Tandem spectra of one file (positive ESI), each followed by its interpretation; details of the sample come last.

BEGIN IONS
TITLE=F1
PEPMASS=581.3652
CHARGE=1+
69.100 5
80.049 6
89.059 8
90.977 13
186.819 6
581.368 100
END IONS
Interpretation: Ion formula C30H54NaO9+; adduct and structure open. Another ion of the same compound would help confirm this. Eluted at 7.8 min.

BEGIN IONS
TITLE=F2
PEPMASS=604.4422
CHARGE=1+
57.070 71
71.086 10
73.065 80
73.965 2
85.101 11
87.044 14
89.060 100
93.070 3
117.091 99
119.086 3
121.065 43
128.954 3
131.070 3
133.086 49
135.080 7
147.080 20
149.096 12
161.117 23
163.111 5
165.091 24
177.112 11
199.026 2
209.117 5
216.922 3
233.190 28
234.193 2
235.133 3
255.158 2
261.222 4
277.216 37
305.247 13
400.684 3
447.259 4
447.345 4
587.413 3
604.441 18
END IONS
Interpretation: C32H62NO9+; most likely C32H58O9 as [M+NH4]+. No structure assigned. This scan alone may not settle the call. Estimated probability 0.86. Eluted at 7.1 min.
Structure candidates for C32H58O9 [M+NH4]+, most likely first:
  CCCCCCCCCCc1ccc(OCCOCCOCCOCCOCCOCCOCCOCCO)cc1 (in silico) 0.12
  not listed 0.88
Peak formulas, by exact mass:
  m/z 604.441 C32H62NO9+ (precursor)
  m/z 447.259 C22H39O9+
  m/z 305.247 C20H33O2+
  m/z 277.216 C18H29O2+
  m/z 233.190 C16H25O+
  m/z 209.117 C12H17O3+
  m/z 165.091 C10H13O2+
  m/z 163.111 C11H15O+
  m/z 161.117 C8H17O3+
  m/z 149.096 C10H13O+
  m/z 147.080 C10H11O+
  m/z 135.080 C9H11O+
  m/z 121.065 C8H9O+
  m/z 117.091 C6H13O2+
  m/z 87.044 C4H7O2+
  m/z 85.101 C6H13+
  m/z 73.065 C4H9O+
  m/z 71.086 C5H11+
  m/z 57.070 C4H9+

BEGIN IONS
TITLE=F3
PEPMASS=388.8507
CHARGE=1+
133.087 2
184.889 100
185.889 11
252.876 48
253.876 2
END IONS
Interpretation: Reads as inorganic or metal-containing ion. Estimated probability 0.80. Eluted at 9.2 min.

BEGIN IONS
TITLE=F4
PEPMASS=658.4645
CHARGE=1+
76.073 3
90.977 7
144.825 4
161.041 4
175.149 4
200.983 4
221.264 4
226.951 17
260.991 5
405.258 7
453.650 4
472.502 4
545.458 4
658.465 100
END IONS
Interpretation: Ion formula C37H65NNaO7+; adduct and structure open. Another ion of the same compound would help confirm this. Eluted at 9.0 min.

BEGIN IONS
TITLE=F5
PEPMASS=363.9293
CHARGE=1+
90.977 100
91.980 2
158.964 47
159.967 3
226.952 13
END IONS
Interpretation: Reads as inorganic or metal-containing ion. Estimated probability 0.80. Eluted at 8.8 min.

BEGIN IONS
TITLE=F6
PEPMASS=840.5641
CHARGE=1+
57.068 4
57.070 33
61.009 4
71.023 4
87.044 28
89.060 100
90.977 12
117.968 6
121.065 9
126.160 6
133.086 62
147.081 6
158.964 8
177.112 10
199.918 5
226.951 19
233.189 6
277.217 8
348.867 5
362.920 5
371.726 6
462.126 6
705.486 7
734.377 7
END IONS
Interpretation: [M+NH4]+ of C42H78O15; a weak lead is Triton X-100.14, CC(C)(C)CC(C)(C)c1ccc(OCCOCCOCCOCCOCCOCCOCCOCCOCCOCCOCCOCCOCCOCCO)cc1 or something close to it. Estimated probability 0.52. Eluted at 7.6 min.
Structure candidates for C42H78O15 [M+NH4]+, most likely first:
  Triton X-100.14, CC(C)(C)CC(C)(C)c1ccc(OCCOCCOCCOCCOCCOCCOCCOCCOCCOCCOCCOCCOCCOCCO)cc1 0.41
  CCCCCCCCc1ccc(OCCOCCOCCOCCOCCOCCOCCOCCOCCOCCOCCOCCOCCOCCO)cc1 0.03
  not listed 0.56
Peak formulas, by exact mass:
  m/z 277.217 C18H29O2+
  m/z 233.189 C16H25O+
  m/z 177.112 C8H17O4+
  m/z 147.081 C10H11O+
  m/z 133.086 C6H13O3+
  m/z 121.065 C8H9O+
  m/z 89.060 C4H9O2+
  m/z 87.044 C4H7O2+
  m/z 57.070 C4H9+

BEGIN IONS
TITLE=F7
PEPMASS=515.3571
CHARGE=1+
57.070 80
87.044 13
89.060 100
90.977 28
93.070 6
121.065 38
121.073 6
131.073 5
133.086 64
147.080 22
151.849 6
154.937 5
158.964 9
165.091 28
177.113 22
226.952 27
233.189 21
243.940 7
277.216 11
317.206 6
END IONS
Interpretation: [M+H]+ of C28H50O8, probably CC(C)(C)CC(C)(C)c1ccc(OCCOCCOCCOCCOCCOCCOCCO)cc1. Class: Benzene and substituted derivatives. Estimated probability 0.70. Eluted at 7.3 min.
Structure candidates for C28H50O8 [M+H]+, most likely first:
  CC(C)(C)CC(C)(C)c1ccc(OCCOCCOCCOCCOCCOCCOCCO)cc1 0.70
  not listed 0.30
Peak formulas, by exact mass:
  m/z 277.216 C18H29O2+ (*CCOCCOc1ccc(C(C)(C)CC(C)(C)C)cc1)
  m/z 233.189 C16H25O+ (*CCOc1ccc(C(C)(C)CC(C)(C)C)cc1)
  m/z 165.091 C10H13O2+
  m/z 147.080 C10H11O+
  m/z 121.065 C8H9O+
  m/z 93.070 C7H9+
  m/z 87.044 C4H7O2+
  m/z 57.070 C4H9+ (*C(C)(C)C)

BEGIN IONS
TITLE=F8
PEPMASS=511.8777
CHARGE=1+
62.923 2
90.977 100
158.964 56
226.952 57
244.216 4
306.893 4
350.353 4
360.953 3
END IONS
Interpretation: Reads as salt cluster ion (C6H9NO14Na5K2+). Estimated probability 0.59. Eluted at 8.5 min.

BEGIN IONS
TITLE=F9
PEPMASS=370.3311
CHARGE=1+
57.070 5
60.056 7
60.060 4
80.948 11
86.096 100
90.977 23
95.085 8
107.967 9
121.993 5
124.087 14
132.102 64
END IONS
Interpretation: C22H44NO3+; most likely C22H43NO3 as [M+H]+. No structure assigned. Estimated probability 0.96. Eluted at 8.0 min.
Structure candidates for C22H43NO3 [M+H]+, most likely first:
  Leu-C16:0, CCCCCCCCCCCCCCCC(=O)NC(CC(C)C)C(=O)O 0.20
  not listed 0.80
Peak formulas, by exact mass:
  m/z 132.102 C6H14NO2+
  m/z 95.085 C7H11+
  m/z 86.096 C5H12N+
  m/z 57.070 C4H9+

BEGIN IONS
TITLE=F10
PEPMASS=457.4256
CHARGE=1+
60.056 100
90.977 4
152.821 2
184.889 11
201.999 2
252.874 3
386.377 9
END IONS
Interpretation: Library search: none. Candidate ion formulas, none certain: C29H53N4+, score 0.15. Eluted at 7.9 min.

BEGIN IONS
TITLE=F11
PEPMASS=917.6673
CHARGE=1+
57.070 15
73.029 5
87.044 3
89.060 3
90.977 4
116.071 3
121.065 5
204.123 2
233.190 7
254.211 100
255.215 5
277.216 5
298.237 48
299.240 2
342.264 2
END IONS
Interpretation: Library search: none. Formula: undetermined. Fragments with one fitting formula: 121.065 C8H9O+, 57.070 C4H9+. Eluted at 8.8 min.

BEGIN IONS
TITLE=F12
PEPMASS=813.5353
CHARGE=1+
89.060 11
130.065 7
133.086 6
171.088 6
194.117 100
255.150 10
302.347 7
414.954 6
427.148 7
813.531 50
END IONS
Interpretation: Ion formula probably C42H78NaO13+. Another ion of the same compound would help confirm this. Much of the strong signal is not assigned to this ion. Eluted at 7.4 min.

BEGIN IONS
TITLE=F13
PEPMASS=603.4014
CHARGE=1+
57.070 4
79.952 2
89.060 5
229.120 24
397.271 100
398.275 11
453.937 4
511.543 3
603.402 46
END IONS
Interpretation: Ion formula probably C37H56NaO5+. Estimated probability 0.63. Eluted at 8.5 min.
Peak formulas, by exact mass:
  m/z 603.402 C37H56NaO5+ (precursor)
  m/z 397.271 C24H38NaO3+
  m/z 229.120 C13H18NaO2+
  m/z 57.070 C4H9+

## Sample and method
Organism or sample type: Homo sapiens
Mass spectrometer: Q Exactive
Preparation in this study: Fecal samples (200 mg in 1 ml) extracted and analysed by C18 reversed-phase UHPLC on a Thermo Q Exactive in positive mode.
Sample metadata: method: C18 RP UHPLC positive, Q Exactive; treatment: stored in buffer; material: stool
Data set: Neurogerm Core buffer-stored samples.
Keywords: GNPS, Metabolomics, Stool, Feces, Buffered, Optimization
